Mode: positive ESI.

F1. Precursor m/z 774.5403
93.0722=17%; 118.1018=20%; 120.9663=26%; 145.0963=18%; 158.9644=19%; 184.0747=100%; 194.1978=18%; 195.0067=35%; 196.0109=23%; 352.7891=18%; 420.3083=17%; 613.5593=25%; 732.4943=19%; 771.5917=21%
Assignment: Best ion formula, uncertain: C45H77NO7P+. A better scan would help confirm this. Eluted at 3.7 min.

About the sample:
Mass spectrometer: maXis
Sample: method: C18 reversed-phase, positive ESI, maXis qTOF; run type: blank
Title: Cross Sectional CF Sputum Samples
Keywords: cystic fibrosis, sputum
